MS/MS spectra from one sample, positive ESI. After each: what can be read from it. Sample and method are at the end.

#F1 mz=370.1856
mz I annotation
226.0894 999
253.1220 899 C17H17O2+
335.1483 754 C18H23O6+
271.1326 614 C17H19O3+
317.1378 540 C18H21O5+
87.0451 372
353.1519 321
115.0389 262 C5H7O3+
299.1273 255 C18H19O4+
208.0788 238
Call: Ion C18H28NO7+, likely [M+NH4]+ of C18H24O7; structure open. RT = 4.2 min

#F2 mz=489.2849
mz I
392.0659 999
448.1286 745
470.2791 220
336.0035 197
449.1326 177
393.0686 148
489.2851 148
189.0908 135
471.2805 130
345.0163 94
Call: Ion formula C28H41O7+; adduct and structure open. A better scan would help confirm this. Some main peaks are unassigned, so the spectrum may be mixed. RT = 4.2 min

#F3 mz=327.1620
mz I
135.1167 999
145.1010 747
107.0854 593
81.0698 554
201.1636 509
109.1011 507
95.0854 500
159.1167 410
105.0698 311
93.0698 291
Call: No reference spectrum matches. Ranked ion formulas (unconfirmed): C17H27O4S+, score 0.68; C20H24ClN2+, score 0.32. If right, neutral C17H26O4S, [M+H]+. Under C17H27O4S+: peaks explained: 201.1636 C15H21+, 159.1167 C12H15+, 145.1010 C11H13+, 135.1167 C10H15+, 109.1011 C8H13+, 107.0854 C8H11+, 105.0698 C8H9+, 95.0854 C7H11+, 93.0698 C7H9+, 81.0698 C6H9+. RT = 4.2 min

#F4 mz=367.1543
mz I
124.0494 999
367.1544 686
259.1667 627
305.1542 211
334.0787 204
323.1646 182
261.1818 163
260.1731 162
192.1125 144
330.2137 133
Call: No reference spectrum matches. No formula scored well. Losses from the precursor: CO2 to 323.1646. RT = 4.2 min

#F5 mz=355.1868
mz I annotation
254.1020 999 C12H16NO5+
236.0916 611 C12H14NO4+
211.0962 551 C11H15O4+
271.1286 528 C12H19N2O5+
57.0701 270 C4H9+
194.0810 264 C10H12NO3+
253.1183 210 C12H17N2O4+
321.1692 106
272.1126 103 C12H18NO6+
193.0859 77 C11H13O3+
Call: Tentative composition C17H27N2O6+. RT = 4.2 min

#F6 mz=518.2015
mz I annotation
243.0650 999 C14H11O4+
198.1124 257 C10H16NO3+
261.0755 128 C14H13O5+
244.0683 75
303.0861 60 C16H15O6+
217.0857 47 C13H13O3+
235.0964 34
281.1852 31
309.1805 27
86.0963 25
Call: Tentative composition C26H32NO10+. This ion alone may not settle the call. RT = 4.2 min

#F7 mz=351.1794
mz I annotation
333.0752 999
283.1326 365 C18H19O3+
301.1430 356 C18H21O4+
139.0389 315 C7H7O3+
255.1377 297 C17H19O2+
161.0959 289 C11H13O+
237.1272 246 C17H17O+
315.0648 244
265.1220 237 C18H17O2+
123.0439 228 C7H7O2+
Call: Ion C19H27O6+, likely [M+H]+ of C19H26O6; structure open. RT = 4.2 min.
Candidates for C19H26O6 [M+H]+, with the chance of each: COC(=O)C(C)=CCCC(C)=CCC1(CC(=O)O)CC(=O)CCC1=O, p=0.07; C=C(CCC(=O)O)C1CCC2(C)OC3=C(CC12)C(=O)C(OC)CC3O (in silico), p=0.03; something else, p=0.90

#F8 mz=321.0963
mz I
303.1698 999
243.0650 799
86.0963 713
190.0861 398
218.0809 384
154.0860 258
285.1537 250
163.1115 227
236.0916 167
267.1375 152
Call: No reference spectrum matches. No formula scored well. Small ions: 163.1115 C11H15O+, 154.0860 C8H12NO2+, 86.0963 C5H12N+. Commonly read as 86.0963 (leucine or isoleucine immonium), though other structures fit. RT = 4.2 min

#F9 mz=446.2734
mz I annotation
429.2991 999
343.1899 657 C21H27O4+
427.2833 637
361.2005 485 C21H29O5+
187.1480 411 C14H19+
379.2111 328 C21H31O6+
390.0719 291
428.2873 288
145.1011 268 C11H13+
213.1635 209 C16H21+
Call: Ion C22H40NO8+, likely [M+NH4]+ of C22H36O8; structure open. RT = 4.2 min

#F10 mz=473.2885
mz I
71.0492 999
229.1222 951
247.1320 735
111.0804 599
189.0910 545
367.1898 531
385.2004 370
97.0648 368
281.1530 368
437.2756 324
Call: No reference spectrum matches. No formula scored well. Small ions: 111.0804 C7H11O+, 97.0648 C6H9O+, 71.0492 C4H7O+. RT = 4.2 min

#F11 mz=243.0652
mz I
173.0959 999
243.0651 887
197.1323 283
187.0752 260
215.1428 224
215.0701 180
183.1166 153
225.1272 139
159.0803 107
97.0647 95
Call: Tentative composition C14H11O4+. RT = 4.2 min

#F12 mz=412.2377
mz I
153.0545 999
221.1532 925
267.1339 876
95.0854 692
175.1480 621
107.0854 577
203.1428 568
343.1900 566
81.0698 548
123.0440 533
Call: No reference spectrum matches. No formula scored well. Small ions: 153.0545 C8H9O3+, 123.0440 C7H7O2+, 107.0854 C8H11+, 95.0854 C7H11+, 81.0698 C6H9+. RT = 4.3 min

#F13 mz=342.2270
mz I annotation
342.2269 999 C18H32NO5+ (precursor)
187.1480 568 C14H19+
325.1795 486
145.1010 415 C11H13+
168.1018 359 C9H14NO2+
313.1756 342
314.1788 335
296.1677 298
268.1733 292
123.0440 273 C7H7O2+
Call: Ion C18H32NO5+, likely [M+H]+ of C18H31NO5; structure open. A better scan would help confirm this. RT = 4.3 min

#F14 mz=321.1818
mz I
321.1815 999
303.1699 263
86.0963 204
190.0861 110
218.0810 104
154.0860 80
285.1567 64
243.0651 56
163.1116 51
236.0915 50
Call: Reads as metal adduct ion. RT = 4.3 min

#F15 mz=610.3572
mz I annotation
297.1695 999 C16H25O5+
261.1484 761 C16H21O3+
251.1641 572 C15H23O3+
233.1536 407 C15H21O2+
279.1590 358 C16H23O4+
243.1379 332 C16H19O2+
215.1430 180 C15H19O+
314.1960 168 C16H28NO5+
173.0961 167 C12H13O+
155.0702 120 C8H11O3+
Call: Tentative composition C32H52NO10+. This ion alone may not settle the call. RT = 4.3 min

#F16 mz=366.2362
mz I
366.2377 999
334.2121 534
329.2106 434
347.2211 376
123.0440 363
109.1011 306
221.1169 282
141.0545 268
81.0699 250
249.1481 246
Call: Ion C21H33O5+, likely [M+H]+ of C21H32O5; structure open. What was isolated is the M+1 isotope of that ion. RT = 4.3 min

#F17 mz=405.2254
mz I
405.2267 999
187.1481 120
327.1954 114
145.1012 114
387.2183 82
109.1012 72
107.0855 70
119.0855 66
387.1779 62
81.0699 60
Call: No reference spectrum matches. No formula scored well. Small ions: 145.1012 C11H13+, 119.0855 C9H11+, 109.1012 C8H13+, 107.0855 C8H11+, 81.0699 C6H9+. RT = 4.3 min

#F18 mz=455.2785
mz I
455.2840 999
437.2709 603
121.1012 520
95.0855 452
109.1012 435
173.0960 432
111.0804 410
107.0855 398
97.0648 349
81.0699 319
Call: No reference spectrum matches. No formula scored well. Small ions: 111.0804 C7H11O+, 109.1012 C8H13+, 107.0855 C8H11+, 97.0648 C6H9O+, 95.0855 C7H11+, 81.0699 C6H9+. RT = 4.3 min

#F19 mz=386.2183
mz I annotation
245.1512 999
247.1669 767
319.1537 478 C18H23O5+
255.0766 401
161.0960 249 C11H13O+
179.1066 240 C11H15O2+
187.1483 228 C14H19+
246.1546 216
327.1956 210
145.1011 206 C11H13+
Call: Tentative composition C19H32NO7+. A better scan would help confirm this. RT = 4.3 min

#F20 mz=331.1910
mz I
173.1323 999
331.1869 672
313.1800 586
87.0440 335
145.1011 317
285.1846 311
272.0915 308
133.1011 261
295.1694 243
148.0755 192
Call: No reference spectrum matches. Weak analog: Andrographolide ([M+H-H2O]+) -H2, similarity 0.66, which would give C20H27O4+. Ranked ion formulas (unconfirmed): C20H27O4+, score 0.79. Under C20H27O4+: main product ions: 313.1800 C20H25O3+, 295.1694 C20H23O2+, 285.1846 C19H25O2+, 173.1323 C13H17+, 145.1011 C11H13+, 87.0440 C4H7O2+. Losses from the precursor: H2O to 313.1800, 2 H2O to 295.1694, CH2O2 to 285.1846. RT = 4.3 min

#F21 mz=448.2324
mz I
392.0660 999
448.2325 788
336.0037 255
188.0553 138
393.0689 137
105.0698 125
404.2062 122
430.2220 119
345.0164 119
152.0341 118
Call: Tentative composition C24H34NO7+. RT = 4.3 min

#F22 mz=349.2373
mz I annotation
140.0705 999
81.0699 937 C6H9+
331.2264 777 C21H31O3+
109.1011 722 C8H13+
95.0854 702 C7H11+
349.2382 697 C21H33O4+ (precursor)
313.2160 686 C21H29O2+
119.0855 571 C9H11+
107.0855 526 C8H11+
145.1011 476 C11H13+
Call: Ion C21H33O4+, likely [M+H]+ of C21H32O4; structure open. RT = 4.4 min

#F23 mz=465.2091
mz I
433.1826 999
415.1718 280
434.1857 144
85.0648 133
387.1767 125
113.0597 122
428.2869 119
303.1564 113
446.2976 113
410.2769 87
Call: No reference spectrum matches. No formula scored well. Losses from the precursor: CH4O to 433.1826, C6H10O5 to 303.1564. Small ions: 113.0597 C6H9O2+, 85.0648 C5H9O+. RT = 4.4 min

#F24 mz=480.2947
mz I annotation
198.1124 999 C10H16NO3+
462.2180 267
444.2075 172
361.1982 167
445.2189 129
461.2188 120
463.2311 111
199.1156 80
443.2076 80
247.1690 79 C16H23O2+
Call: Tentative composition C26H42NO7+. RT = 4.4 min

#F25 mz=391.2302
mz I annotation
359.1460 999
177.0882 835 C7H9N6+
207.0987 705 C8H11N6O+
283.1509 298
149.0232 192 C8H5O3+
360.1492 129
373.1620 127
184.0967 106 C9H14NO3+
336.0034 38
253.1407 36
Call: Tentative composition C15H31N6O6+. Likely class: Organonitrogen compounds. RT = 4.4 min

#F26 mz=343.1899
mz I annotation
343.1903 999 C21H27O4+ (precursor)
197.1285 515
325.1793 410 C21H25O3+
190.0628 374 C11H10O3+•
176.0472 370 C10H8O3+•
297.1842 251 C20H25O2+
307.1679 212
123.0440 208 C7H7O2+
95.0491 197 C6H7O+
145.1010 192 C11H13+
Call: Ion formula C21H27O4+; adduct and structure open. RT = 4.4 min

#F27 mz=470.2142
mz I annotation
470.2136 999 C24H33NNaO7+ (precursor)
426.1882 417 C22H29NNaO6+
427.1914 58
123.1184 37
379.2113 34 C21H31O6+
121.1027 34
95.0869 33
111.0819 33
81.0712 32
300.1203 28 C15H19NNaO4+
Call: Ion C24H33NNaO7+, likely [M+Na]+ of C24H33NO7; structure open. A better scan would help confirm this. RT = 4.4 min

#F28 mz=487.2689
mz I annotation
487.2689 999 C28H39O7+ (precursor)
469.2702 759
81.0699 552 C6H9+
83.0855 500 C6H11+
123.1168 493 C9H15+
390.0721 491
446.0278 444
446.1273 440
223.0599 437 C11H11O5+
109.1012 372 C8H13+
Call: Ion formula C28H39O7+; adduct and structure open. RT = 4.4 min

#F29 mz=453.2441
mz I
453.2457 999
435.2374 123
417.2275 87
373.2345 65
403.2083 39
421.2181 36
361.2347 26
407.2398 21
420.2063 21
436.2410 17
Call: Ion C22H38NaO8+, likely [M+Na]+ of C22H38O8; structure open. RT = 4.4 min

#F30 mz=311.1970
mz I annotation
311.1965 999 C16H27N2O4+ (precursor)
265.1909 492 C15H25N2O2+
86.0963 398 C5H12N+
220.1694 220 C14H22NO+
266.1747 106 C15H24NO3+
283.2012 61 C15H27N2O3+
138.1276 56 C9H16N+
81.0698 51 C6H9+
152.1068 49 C9H14NO+
69.0699 45 C5H9+
Call: Tentative composition C16H27N2O4+. A better scan would help confirm this. RT = 4.4 min

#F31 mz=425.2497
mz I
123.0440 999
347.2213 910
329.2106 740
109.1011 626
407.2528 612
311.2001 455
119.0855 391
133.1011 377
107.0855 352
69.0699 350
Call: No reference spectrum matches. No formula scored well. Small ions: 123.0440 C7H7O2+, 119.0855 C9H11+, 109.1011 C8H13+, 107.0855 C8H11+, 69.0699 C5H9+. RT = 4.4 min

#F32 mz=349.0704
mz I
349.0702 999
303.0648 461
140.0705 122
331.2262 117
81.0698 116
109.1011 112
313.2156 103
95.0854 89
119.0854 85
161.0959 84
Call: Tentative composition C20H13O6+. RT = 4.4 min

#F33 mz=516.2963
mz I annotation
340.2266 999 C22H30NO2+
156.1019 640 C8H14NO2+
260.1645 552 C16H22NO2+
123.0440 385 C7H7O2+
185.1324 356 C14H17+
516.3016 354
498.2895 323
147.1167 315 C11H15+
480.2761 315
159.1167 312 C12H15+
Call: Ion C29H42NO7+, likely [M+H]+ of C29H41NO7; structure open. RT = 4.4 min

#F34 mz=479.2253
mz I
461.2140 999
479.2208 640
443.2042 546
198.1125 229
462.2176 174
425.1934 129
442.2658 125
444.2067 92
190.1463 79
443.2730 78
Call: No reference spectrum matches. No formula scored well. Losses from the precursor: H2O to 461.2140, 2 H2O to 443.2042, 3 H2O to 425.1934. RT = 4.4 min

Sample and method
Source: Alternaria
Acquired on: Q Exactive
Time: 3 weeks
Material: fungal culture extract
Extract: ethyl acetate
Method: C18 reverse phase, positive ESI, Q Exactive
Study: Chemical and Genetic Fungal Diversity
